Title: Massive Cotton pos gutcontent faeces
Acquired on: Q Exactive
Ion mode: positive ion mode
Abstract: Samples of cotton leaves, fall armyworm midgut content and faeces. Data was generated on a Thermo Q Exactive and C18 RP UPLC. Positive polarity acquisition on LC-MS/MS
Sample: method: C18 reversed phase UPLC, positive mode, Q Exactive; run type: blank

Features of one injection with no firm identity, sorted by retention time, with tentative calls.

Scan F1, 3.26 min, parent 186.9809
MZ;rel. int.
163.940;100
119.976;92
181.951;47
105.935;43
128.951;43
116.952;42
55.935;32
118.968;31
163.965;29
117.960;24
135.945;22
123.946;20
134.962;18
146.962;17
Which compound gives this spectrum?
Reads as inorganic or metal-containing ion. Confidence 0.80.

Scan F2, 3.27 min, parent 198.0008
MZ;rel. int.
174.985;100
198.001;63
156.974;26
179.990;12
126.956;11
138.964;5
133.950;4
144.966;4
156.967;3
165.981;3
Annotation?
Reads as inorganic or metal-containing ion. Confidence 0.80.

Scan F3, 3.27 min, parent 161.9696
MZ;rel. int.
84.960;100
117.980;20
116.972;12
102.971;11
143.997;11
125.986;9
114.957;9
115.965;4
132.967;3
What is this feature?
Reads as inorganic or metal-containing ion. Confidence 0.80.

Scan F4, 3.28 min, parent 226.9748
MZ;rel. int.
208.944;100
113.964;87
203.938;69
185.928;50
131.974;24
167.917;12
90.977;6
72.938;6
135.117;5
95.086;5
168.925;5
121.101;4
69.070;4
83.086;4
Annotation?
Reads as inorganic or metal-containing ion. Confidence 0.80.

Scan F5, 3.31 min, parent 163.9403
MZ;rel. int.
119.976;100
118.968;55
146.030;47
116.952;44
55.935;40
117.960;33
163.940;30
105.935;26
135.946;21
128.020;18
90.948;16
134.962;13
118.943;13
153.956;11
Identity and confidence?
Reads as inorganic or metal-containing ion. Confidence 0.80.

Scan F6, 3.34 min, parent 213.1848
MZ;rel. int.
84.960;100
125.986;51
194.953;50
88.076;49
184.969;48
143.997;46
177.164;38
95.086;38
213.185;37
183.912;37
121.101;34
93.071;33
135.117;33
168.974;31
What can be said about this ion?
Likely formula C13H24O2 ([M+H]+, ion C13H25O2+).

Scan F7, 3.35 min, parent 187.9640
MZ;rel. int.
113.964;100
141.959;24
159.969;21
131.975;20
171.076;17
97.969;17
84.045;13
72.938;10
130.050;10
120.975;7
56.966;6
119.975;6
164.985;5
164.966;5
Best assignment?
Reads as inorganic or metal-containing ion. Confidence 0.80.

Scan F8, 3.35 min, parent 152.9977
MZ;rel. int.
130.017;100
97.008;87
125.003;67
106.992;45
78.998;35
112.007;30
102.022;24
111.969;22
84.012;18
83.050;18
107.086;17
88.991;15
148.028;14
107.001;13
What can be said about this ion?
Reads as aluminium adduct ion (AlC3H5NO3Na+). Confidence 0.57.

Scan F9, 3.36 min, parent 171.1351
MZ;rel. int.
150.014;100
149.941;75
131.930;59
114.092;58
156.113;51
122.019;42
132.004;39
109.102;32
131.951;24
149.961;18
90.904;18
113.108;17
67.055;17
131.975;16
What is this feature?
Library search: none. Formula: undetermined. Fragments with one fitting formula: 156.113 C7H14N3O+, 114.092 C6H12NO+.

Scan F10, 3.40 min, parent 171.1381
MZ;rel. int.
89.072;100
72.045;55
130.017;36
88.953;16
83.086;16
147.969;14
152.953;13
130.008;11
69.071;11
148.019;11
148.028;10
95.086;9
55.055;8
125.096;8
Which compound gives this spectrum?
Likely formula C10H18O2 ([M+H]+, ion C10H19O2+).

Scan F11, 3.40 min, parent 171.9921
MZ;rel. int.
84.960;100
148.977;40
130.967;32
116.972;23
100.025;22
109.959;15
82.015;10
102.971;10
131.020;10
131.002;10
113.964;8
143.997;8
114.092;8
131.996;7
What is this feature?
Reads as inorganic or metal-containing ion. Confidence 0.80.

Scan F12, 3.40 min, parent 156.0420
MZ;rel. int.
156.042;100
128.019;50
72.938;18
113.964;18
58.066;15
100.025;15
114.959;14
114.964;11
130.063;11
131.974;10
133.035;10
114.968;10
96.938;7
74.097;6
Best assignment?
Best ion formula, uncertain: C5H11KNO2+. Another ion of the same compound would help confirm this.

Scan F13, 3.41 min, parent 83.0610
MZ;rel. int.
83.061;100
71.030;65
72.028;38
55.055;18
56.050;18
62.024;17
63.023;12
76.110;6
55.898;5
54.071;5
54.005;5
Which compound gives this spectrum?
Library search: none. Formula: undetermined. Precursor loses HCN to 56.050. Fragments with one fitting formula: 56.050 C3H6N+, 55.055 C4H7+.

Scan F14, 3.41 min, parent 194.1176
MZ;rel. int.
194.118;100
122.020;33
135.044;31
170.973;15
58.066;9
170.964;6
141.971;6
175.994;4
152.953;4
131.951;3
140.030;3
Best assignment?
Likely formula C11H15NO2 ([M+H]+, ion C11H16NO2+).

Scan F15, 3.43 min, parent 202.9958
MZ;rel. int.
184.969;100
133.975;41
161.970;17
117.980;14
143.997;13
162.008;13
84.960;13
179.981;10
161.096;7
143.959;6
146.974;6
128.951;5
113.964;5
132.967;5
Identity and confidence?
Reads as inorganic or metal-containing ion. Confidence 0.80.

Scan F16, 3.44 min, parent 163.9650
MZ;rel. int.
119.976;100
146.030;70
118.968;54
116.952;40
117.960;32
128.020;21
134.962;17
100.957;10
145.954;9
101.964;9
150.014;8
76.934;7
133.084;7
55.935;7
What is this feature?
Reads as inorganic or metal-containing ion. Confidence 0.80.

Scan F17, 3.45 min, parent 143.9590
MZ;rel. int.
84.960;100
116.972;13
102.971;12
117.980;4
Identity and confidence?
Reads as inorganic or metal-containing ion. Confidence 0.80.

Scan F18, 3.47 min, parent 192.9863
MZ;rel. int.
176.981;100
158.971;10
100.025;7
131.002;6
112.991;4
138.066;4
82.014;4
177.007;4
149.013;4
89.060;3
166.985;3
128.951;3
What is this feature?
Reads as inorganic or metal-containing ion. Confidence 0.80.

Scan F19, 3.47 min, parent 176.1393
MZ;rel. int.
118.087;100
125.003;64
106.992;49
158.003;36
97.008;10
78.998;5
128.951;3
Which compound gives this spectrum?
Ion formula C7H18N3O2+; adduct and structure open. Another ion of the same compound would help confirm this. Some main peaks are unassigned, so the spectrum may be mixed.

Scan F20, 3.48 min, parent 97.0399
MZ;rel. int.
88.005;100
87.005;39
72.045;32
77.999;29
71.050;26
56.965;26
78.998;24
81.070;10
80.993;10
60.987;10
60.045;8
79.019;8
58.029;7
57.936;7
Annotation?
Best ion formula, uncertain: C4H5N2O+. Possibly formed in the source. Some main peaks are unassigned, so the spectrum may be mixed.

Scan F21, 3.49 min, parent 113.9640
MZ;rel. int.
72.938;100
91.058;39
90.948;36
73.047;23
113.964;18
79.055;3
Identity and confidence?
Reads as iron adduct ion (FeC2H4NO+). Confidence 0.97.

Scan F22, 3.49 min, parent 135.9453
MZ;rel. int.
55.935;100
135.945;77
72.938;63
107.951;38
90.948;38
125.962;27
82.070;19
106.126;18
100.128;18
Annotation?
Reads as inorganic or metal-containing ion. Confidence 0.80.

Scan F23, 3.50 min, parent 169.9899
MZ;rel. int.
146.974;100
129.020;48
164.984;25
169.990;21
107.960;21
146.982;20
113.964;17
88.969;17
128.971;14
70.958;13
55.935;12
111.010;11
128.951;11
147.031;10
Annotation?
Reads as inorganic or metal-containing ion. Confidence 0.80.

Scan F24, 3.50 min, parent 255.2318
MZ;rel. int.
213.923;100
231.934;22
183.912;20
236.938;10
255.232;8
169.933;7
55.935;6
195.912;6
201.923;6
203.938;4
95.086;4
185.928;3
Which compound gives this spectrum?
Best ion formula, uncertain: C16H31O2+. This spectrum alone may not be enough to confirm it. Some main peaks are unassigned, so the spectrum may be mixed.

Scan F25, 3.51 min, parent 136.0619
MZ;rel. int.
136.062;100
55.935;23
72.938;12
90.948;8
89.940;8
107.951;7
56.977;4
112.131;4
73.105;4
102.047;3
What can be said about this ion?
Reads as inorganic or metal-containing ion. Confidence 0.80.

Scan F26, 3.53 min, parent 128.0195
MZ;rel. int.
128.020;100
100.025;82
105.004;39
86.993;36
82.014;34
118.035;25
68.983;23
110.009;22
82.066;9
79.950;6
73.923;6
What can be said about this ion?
Reads as magnesium adduct ion (MgC3H6NO3+). Confidence 0.73.

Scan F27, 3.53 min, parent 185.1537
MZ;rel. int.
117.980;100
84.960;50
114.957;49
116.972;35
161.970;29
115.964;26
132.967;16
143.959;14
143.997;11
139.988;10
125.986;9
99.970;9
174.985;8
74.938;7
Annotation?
Reads as inorganic or metal-containing ion. Confidence 0.80.

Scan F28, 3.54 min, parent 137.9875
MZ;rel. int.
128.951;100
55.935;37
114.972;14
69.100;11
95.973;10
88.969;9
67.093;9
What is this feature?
Reads as inorganic or metal-containing ion. Confidence 0.80.

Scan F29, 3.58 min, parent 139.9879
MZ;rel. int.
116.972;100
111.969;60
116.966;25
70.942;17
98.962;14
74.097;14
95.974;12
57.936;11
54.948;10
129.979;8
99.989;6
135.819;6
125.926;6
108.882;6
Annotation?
Reads as inorganic or metal-containing ion. Confidence 0.80.
